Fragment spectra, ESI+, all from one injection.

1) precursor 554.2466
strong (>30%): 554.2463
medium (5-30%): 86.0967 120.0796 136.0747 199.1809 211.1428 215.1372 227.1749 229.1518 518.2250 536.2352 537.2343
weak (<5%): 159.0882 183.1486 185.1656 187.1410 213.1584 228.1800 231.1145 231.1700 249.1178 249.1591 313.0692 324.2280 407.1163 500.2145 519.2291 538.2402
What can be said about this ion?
Tentative formulas, best first: C27H37N3NaO8+ (score 0.48, explains 78%). Mass differences fit H2O to 536.2352. It comes off at 4.0 min.

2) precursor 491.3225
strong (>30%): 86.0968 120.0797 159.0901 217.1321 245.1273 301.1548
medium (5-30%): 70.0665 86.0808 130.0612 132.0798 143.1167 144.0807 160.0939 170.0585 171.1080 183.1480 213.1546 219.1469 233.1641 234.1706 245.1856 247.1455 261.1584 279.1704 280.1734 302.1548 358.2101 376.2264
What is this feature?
Likely formula C26H42N4O5 ([M+H]+, ion C26H43N4O5+). Likely class: Polypeptides. This scan alone may not settle the call. Confidence 0.92. It comes off at 4.0 min.
Peak formulas, by exact mass: 376.2264 C25H30NO2+ | 358.2101 C20H28N3O3+ | 261.1584 C15H21N2O2+ | 247.1455 C19H19+ | 245.1856 C12H25N2O3+ | 245.1273 C14H17N2O2+ | 233.1641 C14H21N2O+ | 219.1469 C13H19N2O+ | 217.1321 C13H17N2O+ | 183.1480 C10H19N2O+ | 170.0585 C11H8NO+ | 159.0901 C10H11N2+ | 144.0807 C10H10N+ | 143.1167 C7H15N2O+ | 132.0798 C9H10N+ | 130.0612 C4H8N3O2+ | 86.0968 C5H12N+

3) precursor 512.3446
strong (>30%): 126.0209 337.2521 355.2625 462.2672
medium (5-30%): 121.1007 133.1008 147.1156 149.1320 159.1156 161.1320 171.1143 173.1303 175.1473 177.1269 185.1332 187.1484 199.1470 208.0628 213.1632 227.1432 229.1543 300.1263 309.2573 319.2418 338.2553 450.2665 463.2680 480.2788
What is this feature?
Small ions: 161.1320 C12H17+, 159.1156 C12H15+, 149.1320 C11H17+, 147.1156 C11H15+, 133.1008 C10H13+, 121.1007 C9H13+. It comes off at 4.0 min.

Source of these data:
Source: Mus musculus
Acquired on: impact
Study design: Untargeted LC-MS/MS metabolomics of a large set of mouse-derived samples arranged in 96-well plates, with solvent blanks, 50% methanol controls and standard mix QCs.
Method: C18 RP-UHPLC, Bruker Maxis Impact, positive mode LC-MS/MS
Keywords: GNPS, Metabolomics, mus musculus
MassIVE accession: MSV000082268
